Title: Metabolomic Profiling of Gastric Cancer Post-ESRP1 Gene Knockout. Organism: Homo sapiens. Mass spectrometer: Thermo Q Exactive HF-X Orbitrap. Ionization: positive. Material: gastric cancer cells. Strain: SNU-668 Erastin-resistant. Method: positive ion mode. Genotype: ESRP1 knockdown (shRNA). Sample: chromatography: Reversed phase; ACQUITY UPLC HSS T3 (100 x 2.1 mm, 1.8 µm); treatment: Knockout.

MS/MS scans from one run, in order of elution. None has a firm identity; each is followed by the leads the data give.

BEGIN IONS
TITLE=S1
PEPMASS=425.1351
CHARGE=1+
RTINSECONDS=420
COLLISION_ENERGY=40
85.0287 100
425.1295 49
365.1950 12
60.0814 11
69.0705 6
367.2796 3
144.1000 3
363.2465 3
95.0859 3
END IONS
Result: Likely formula C22H26O6 ([M+K]+, ion C22H26KO6+). Another ion of the same compound would help confirm this.
Assigned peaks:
  m/z 85.0287 C4H5O2+
  m/z 69.0705 C5H9+

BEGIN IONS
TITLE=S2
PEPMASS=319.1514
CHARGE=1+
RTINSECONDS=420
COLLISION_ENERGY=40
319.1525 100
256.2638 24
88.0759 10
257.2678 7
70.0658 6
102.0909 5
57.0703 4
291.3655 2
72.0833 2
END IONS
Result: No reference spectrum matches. No formula scored well. Fragments with one fitting formula: 88.0759 C4H10NO+, 70.0658 C4H8N+, 57.0703 C4H9+. Often a marker: 70.0658 (proline immonium); isomers are possible.

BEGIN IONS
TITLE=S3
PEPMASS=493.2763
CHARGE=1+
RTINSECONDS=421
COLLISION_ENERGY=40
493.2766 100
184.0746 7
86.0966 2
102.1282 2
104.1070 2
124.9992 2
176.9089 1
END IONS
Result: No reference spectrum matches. No formula scored well. Fragments with one fitting formula: 104.1070 C5H14NO+, 102.1282 C6H16N+, 86.0966 C5H12N+. Often a marker: 104.1070 (choline); isomers are possible.

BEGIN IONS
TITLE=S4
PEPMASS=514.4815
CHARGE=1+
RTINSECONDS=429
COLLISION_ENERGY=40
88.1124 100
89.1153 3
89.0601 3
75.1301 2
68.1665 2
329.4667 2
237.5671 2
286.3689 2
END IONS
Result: Best ion formula, uncertain: C31H64NO4+. A better scan would help confirm this.

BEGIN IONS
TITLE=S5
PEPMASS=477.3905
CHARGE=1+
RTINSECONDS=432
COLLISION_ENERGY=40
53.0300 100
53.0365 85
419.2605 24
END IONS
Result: Ion formula C28H54NaO4+; adduct and structure open. Another ion of the same compound would help confirm this. The spectrum may be mixed.

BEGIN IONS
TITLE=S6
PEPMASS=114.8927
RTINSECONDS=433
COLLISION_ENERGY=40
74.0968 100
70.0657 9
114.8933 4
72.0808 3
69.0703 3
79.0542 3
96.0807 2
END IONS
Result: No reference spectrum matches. No formula scored well.

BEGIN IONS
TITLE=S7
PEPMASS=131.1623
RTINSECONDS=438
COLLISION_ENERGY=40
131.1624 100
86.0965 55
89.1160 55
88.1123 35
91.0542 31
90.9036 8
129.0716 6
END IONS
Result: Ion formula C8H20N+; adduct and structure open. What was isolated is the M+1 isotope of that ion.

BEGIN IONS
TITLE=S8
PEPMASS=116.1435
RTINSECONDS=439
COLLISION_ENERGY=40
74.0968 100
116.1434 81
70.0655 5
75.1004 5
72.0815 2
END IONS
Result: Likely formula C7H17N ([M+H]+, ion C7H18N+). Likely class: Organonitrogen compounds.
Chance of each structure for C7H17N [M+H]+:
  Butylisopropylamine, CCCCNC(C)C, p=0.17
  methanidyl(dipropyl)azanium, [CH2-][NH+](CCC)CCC, p=0.03
  not listed, p=0.80
Assigned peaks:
  m/z 116.1434 C7H18N+ (precursor)
  m/z 74.0968 C4H12N+

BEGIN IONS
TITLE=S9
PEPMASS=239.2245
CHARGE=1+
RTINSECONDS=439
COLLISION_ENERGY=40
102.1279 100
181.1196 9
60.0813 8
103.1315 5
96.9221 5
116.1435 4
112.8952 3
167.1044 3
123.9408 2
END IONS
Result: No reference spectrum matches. No formula scored well. Fragments with one fitting formula: 102.1279 C6H16N+, 60.0813 C3H10N+.

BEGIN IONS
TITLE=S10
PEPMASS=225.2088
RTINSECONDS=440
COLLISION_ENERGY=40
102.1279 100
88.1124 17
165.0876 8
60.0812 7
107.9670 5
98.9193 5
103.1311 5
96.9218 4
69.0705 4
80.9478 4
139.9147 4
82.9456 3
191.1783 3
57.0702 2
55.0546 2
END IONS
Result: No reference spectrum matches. No formula scored well. Fragments with one fitting formula: 102.1279 C6H16N+, 88.1124 C5H14N+, 60.0812 C3H10N+.

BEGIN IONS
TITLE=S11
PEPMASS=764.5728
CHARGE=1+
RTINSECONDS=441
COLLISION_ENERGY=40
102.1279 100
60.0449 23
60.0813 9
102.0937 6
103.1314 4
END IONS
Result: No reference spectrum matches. No formula scored well. Fragments with one fitting formula: 102.1279 C6H16N+, 60.0813 C3H10N+, 60.0449 C2H6NO+.

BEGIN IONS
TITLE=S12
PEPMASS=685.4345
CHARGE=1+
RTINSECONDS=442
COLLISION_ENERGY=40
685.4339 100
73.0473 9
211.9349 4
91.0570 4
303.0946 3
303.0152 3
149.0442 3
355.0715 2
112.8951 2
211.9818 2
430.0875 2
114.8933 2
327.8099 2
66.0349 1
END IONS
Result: Ion formula C42H63NaO4P+; adduct and structure open. Another ion of the same compound would help confirm this.

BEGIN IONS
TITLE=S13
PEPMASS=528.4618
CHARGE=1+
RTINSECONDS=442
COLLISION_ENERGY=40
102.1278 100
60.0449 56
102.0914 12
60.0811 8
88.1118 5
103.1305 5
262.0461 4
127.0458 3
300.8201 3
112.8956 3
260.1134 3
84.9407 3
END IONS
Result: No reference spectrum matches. Ranked ion formulas (unconfirmed): C31H62NO5+ 0.92. Fragments with one fitting formula: 102.1278 C6H16N+, 102.0914 C5H12NO+, 88.1118 C5H14N+, 60.0811 C3H10N+, 60.0449 C2H6NO+. The spectrum may be mixed.

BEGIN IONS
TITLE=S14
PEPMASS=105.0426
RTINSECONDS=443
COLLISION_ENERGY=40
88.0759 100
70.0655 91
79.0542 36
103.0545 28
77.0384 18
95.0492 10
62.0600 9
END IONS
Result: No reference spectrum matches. No formula scored well. Fragments with one fitting formula: 77.0384 C6H5+.

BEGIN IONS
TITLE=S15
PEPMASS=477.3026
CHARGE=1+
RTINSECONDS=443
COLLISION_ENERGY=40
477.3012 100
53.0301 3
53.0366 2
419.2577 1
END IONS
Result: Ion formula C22H46NaO9+; adduct and structure open. Another ion of the same compound would help confirm this.

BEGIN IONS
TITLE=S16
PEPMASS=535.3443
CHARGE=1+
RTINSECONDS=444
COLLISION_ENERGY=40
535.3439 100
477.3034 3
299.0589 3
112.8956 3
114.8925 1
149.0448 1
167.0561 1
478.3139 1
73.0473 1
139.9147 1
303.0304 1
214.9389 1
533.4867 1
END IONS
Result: Reads as siloxane background ion.

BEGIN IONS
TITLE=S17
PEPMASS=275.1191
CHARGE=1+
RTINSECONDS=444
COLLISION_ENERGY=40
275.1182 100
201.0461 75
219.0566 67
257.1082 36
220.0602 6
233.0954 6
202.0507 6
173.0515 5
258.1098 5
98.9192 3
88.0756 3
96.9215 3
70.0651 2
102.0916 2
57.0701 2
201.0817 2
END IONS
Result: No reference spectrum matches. No formula scored well. Neutral losses: H2O to 257.1082, C4H8 to 219.0566.

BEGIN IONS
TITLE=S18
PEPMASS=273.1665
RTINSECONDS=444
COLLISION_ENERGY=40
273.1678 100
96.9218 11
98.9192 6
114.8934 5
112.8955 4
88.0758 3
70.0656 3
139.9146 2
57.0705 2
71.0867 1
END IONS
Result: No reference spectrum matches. No formula scored well. Fragments with one fitting formula: 70.0656 C4H8N+, 57.0705 C4H9+. Often a marker: 70.0656 (proline immonium); isomers are possible.

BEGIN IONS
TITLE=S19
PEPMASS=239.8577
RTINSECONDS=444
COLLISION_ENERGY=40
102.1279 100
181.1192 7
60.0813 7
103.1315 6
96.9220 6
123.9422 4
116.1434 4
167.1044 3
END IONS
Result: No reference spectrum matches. No formula scored well. The spectrum may be mixed.

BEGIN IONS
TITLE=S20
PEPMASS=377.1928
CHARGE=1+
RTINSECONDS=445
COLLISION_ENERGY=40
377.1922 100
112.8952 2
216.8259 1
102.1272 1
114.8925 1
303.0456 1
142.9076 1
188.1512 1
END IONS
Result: Ion formula C16H34KO7+; adduct and structure open. Another ion of the same compound would help confirm this.

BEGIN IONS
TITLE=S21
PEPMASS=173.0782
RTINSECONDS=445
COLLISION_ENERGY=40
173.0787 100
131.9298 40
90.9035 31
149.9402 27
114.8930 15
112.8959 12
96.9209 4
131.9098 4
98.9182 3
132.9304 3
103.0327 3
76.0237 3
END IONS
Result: Reads as inorganic or metal-containing ion.

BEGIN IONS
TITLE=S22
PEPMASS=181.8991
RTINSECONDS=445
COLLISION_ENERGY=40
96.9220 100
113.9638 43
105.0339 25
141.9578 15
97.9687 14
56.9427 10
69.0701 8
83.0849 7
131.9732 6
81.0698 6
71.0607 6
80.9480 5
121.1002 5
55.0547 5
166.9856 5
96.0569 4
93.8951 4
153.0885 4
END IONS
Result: Reads as inorganic or metal-containing ion.

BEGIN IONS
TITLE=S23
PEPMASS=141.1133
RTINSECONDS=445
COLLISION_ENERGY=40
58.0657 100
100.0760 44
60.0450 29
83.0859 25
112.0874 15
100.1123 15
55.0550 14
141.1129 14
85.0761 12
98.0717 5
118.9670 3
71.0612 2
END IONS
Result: Likely Methenamine, C1N2CN3CN1CN(C2)C3 (C6H12N4, [M+H]+).
Chance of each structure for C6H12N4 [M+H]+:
  Methenamine, C1N2CN3CN1CN(C2)C3, p=0.86
  not listed, p=0.14
Assigned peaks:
  m/z 141.1129 C6H13N4+ (precursor)
  m/z 112.0874 C5H10N3+
  m/z 98.0717 C4H8N3+
  m/z 85.0761 C4H9N2+
  m/z 58.0657 C3H8N+
  m/z 55.0550 C4H7+

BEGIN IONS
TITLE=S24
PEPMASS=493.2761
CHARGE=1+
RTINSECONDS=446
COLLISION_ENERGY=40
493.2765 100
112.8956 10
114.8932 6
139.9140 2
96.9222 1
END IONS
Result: Ion formula C22H46KO9+; adduct and structure open. Another ion of the same compound would help confirm this.

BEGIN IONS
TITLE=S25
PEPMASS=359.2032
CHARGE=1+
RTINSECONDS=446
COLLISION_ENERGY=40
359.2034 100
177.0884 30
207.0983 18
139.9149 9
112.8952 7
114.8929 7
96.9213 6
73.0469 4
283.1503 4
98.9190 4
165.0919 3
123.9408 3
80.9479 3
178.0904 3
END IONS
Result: Best ion formula, uncertain: C14H27N6O5+.
Chance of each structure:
  COCN(CO)c1nc(N(COC)COC)nc(N(COC)COC)n1 as [M+H-H2O]+, p=0.30
  C=CN(COC)c1nc(N(CO)CCO)nc(N(COC)COC)n1 as [M+H]+, p=0.04
  not listed, p=0.66
Assigned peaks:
  m/z 359.2034 C14H27N6O5+ (precursor)
  m/z 207.0983 C7H15N2O5+
  m/z 177.0884 C7H9N6+
  m/z 165.0919 C10H13O2+
